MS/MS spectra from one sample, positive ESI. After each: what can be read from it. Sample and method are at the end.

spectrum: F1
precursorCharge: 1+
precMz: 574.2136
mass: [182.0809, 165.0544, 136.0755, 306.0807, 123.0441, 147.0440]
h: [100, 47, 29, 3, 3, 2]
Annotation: Ion formula probably C25H36NO14+. RT = 116 s.
Peak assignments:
- 136.0755: C8H10NO+
- 165.0544: C9H9O3+
- 182.0809: C9H12NO3+

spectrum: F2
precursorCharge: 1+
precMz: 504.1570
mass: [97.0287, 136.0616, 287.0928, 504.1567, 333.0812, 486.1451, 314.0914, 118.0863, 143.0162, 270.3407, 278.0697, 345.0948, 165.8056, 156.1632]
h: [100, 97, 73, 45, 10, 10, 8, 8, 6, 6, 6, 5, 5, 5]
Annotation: Ion formula probably C17H30NO16+. A better scan would help confirm this. RT = 113 s

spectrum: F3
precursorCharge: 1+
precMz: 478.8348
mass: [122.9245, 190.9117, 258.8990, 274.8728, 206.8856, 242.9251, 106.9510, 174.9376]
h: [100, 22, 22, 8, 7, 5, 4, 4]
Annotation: Reads as inorganic or metal-containing ion. RT = 106 s

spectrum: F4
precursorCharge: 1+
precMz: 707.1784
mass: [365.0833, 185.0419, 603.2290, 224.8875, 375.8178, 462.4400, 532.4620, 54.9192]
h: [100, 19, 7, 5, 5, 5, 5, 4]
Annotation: Ion formula probably C30H36NaO18+. RT = 201 s.
Peak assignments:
- 185.0419: C6H10NaO5+
- 365.0833: C15H18NaO9+

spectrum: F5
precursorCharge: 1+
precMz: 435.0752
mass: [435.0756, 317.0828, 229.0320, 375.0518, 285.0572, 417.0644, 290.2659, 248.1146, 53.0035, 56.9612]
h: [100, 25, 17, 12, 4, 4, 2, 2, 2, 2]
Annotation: Ion formula probably C14H20NaO14+. A better scan would help confirm this. RT = 116 s

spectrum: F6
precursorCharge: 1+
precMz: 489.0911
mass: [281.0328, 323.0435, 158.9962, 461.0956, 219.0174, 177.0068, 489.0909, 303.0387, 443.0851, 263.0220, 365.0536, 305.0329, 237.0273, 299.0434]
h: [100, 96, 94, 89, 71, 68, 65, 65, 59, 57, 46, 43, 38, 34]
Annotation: Reads as metal adduct ion. RT = 178 s

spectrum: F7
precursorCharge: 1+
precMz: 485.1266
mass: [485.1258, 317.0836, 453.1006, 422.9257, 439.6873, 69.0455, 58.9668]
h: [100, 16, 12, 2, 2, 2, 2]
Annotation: Ion formula probably C19H26NaO13+. RT = 205 s.
Peak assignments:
- 317.0836: C11H18NaO9+ (loss of C8H8O4)
- 453.1006: C18H22NaO12+ (loss of CH4O)
- 485.1258: C19H26NaO13+ precursor
Candidates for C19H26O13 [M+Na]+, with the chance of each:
- Saccharumoside C, COC(=O)c1cc(OC2OC(COC3OCC(O)(CO)C3O)C(O)C(O)C2O)ccc1O (0.11)
- none of these (0.89)

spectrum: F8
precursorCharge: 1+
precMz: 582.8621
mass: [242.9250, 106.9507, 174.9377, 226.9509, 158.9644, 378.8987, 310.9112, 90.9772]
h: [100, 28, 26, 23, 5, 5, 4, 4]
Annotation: Reads as inorganic or metal-containing ion. RT = 106 s

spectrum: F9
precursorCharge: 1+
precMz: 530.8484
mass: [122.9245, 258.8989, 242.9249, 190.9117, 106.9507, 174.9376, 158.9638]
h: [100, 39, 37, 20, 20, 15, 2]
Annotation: Reads as inorganic or metal-containing ion. RT = 106 s

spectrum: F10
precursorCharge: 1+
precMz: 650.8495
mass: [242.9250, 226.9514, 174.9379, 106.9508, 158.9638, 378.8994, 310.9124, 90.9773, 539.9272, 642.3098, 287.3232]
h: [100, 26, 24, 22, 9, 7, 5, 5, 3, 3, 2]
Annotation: Reads as inorganic or metal-containing ion. RT = 106 s

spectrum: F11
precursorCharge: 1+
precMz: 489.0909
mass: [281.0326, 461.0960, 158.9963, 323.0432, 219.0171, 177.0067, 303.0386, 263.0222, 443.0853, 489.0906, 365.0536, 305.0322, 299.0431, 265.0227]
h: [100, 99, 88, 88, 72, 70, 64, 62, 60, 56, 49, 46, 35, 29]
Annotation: Reads as metal adduct ion. RT = 123 s

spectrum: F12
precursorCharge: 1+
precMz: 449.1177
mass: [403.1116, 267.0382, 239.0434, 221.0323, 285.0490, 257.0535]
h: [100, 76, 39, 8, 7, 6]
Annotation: Mass differences fit CH2O2 to 403.1116. No formula scored well. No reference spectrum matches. RT = 109 s

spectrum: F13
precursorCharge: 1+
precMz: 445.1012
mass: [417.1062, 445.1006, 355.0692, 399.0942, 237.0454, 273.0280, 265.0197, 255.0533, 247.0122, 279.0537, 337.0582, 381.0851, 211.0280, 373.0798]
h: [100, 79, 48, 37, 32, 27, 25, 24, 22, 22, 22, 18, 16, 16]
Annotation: Reads as metal adduct ion. RT = 187 s

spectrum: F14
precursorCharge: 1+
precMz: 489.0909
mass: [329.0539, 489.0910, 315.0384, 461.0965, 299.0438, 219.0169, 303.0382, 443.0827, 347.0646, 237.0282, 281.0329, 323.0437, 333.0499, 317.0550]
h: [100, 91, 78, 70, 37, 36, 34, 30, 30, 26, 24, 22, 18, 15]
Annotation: Mass differences fit CO to 461.0965. No formula scored well. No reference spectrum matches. RT = 209 s

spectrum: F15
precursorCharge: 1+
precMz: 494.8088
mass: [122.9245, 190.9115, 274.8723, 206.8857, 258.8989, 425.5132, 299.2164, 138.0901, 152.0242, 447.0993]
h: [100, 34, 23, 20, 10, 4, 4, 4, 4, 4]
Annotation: Reads as inorganic or metal-containing ion. RT = 107 s

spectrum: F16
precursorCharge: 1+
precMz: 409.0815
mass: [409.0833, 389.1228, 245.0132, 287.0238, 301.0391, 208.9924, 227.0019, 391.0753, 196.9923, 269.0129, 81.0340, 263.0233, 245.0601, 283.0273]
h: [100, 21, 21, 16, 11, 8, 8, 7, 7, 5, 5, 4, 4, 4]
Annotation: Probably not a sample metabolite as such: iron adduct ion, FeC17H23NO7+. RT = 111 s

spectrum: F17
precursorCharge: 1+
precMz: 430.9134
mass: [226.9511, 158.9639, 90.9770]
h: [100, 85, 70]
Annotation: Reads as inorganic or metal-containing ion. RT = 105 s

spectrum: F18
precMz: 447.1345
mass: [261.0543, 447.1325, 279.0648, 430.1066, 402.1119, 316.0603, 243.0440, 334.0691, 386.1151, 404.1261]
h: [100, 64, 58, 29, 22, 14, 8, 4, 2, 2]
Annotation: Ranked ion formulas (unconfirmed): C28H19N2O4+ (score 0.57, explains 80%); C20H23N4O6S+ (score 0.20, explains 90%). Assuming C28H19N2O4+: peaks explained: 430.1066 C28H16NO4+, 402.1119 C27H16NO3+, 316.0603 C19H10NO4+, 279.0648 C17H11O4+, 261.0543 C17H9O3+. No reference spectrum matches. RT = 199 s

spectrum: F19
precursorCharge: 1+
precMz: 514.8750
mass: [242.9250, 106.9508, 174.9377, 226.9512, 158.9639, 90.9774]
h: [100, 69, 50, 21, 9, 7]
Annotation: Reads as inorganic or metal-containing ion. RT = 105 s

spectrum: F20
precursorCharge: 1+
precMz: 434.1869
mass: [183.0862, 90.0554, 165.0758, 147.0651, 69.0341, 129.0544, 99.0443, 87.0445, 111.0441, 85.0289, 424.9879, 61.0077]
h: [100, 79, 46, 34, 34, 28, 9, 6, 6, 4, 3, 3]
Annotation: Ion formula C15H32NO13+; adduct and structure open. Class: Glycerolipids. A better scan would help confirm this. RT = 109 s.
Peak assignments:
- 69.0341: C4H5O+
- 85.0289: C4H5O2+
- 87.0445: C4H7O2+
- 99.0443: C5H7O2+
- 111.0441: C6H7O2+
- 129.0544: C6H9O3+
- 147.0651: C6H11O4+
- 165.0758: C6H13O5+
- 183.0862: C6H15O6+

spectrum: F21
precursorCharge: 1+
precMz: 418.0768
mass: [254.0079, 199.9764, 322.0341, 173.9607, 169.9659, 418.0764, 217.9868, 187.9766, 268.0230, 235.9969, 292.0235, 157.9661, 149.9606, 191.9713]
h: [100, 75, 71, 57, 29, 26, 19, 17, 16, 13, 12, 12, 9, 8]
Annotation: Reads as inorganic or metal-containing ion. RT = 110 s

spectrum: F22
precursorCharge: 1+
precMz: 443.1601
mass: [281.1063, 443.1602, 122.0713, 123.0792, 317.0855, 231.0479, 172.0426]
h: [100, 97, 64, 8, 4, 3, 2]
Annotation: Ion formula probably C18H27N4O7S+. RT = 116 s.
Peak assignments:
- 122.0713: C6H8N3+
- 281.1063: C12H17N4O2S+ (loss of C6H10O5)
- 443.1602: C18H27N4O7S+ precursor
Candidates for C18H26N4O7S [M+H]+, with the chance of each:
- Cc1ncc(Cn2c(C)c(CCOC3OC(CO)C(O)C(O)C3O)sc2=O)c(N)n1 (in silico) (0.17)
- none of these (0.83)

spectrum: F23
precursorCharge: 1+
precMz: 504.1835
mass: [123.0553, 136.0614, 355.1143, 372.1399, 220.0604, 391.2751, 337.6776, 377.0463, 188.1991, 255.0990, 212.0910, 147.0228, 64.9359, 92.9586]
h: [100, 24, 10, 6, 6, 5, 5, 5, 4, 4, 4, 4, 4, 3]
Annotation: Ion formula probably C23H31NNaO10+. This ion alone may not settle the call. Much of the strong signal is not assigned to this ion. RT = 198 s

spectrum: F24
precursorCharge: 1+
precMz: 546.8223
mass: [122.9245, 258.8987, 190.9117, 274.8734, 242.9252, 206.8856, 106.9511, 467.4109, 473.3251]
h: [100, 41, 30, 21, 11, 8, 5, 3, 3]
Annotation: Reads as inorganic or metal-containing ion. RT = 107 s

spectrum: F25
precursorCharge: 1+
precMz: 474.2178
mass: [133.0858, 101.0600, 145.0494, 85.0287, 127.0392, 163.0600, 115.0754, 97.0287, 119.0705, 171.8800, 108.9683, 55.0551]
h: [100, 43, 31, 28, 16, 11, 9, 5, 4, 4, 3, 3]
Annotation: Ion C18H36NO13+, likely [M+NH4]+ of C18H32O13; structure open. Class: Fatty Acyls. RT = 187 s.
Peak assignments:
- 85.0287: C4H5O2+
- 97.0287: C5H5O2+
- 101.0600: C5H9O2+
- 115.0754: C6H11O2+
- 119.0705: C5H11O3+
- 127.0392: C6H7O3+
- 133.0858: C6H13O3+
- 145.0494: C6H9O4+
- 163.0600: C6H11O5+
Candidates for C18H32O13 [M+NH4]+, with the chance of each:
- CC(CCCC(=O)O)OC1OC(CO)C(O)C(O)C1OC1OC(CO)C(O)C(O)C1O (0.13)
- none of these (0.87)

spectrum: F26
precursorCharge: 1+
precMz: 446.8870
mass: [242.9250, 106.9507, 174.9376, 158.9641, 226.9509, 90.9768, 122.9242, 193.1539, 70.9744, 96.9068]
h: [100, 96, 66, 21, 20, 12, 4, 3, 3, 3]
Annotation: Reads as inorganic or metal-containing ion. RT = 107 s

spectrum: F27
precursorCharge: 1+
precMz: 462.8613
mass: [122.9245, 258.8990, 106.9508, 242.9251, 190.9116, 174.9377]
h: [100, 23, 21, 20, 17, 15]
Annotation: Reads as inorganic or metal-containing ion. RT = 105 s

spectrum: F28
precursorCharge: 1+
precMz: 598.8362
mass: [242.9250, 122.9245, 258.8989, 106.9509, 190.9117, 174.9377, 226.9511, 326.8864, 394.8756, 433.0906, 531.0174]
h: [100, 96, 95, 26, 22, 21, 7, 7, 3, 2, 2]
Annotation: Reads as inorganic or metal-containing ion. RT = 106 s

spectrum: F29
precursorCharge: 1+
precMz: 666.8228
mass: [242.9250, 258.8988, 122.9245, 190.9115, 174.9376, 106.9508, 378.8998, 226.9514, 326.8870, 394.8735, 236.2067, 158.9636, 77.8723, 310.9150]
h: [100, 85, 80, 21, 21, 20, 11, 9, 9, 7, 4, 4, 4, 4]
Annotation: Reads as inorganic or metal-containing ion. RT = 106 s

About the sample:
Organism or sample type: Gardenia jasminoides
MS platform: Orbitrap Fusion
Study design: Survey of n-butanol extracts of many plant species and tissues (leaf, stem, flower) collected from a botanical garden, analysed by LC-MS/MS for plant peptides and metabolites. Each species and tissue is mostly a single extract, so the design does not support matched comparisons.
Material: flower
Setting: botanical garden, adult live plants
Study: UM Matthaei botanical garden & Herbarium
Tags: Plant peptides
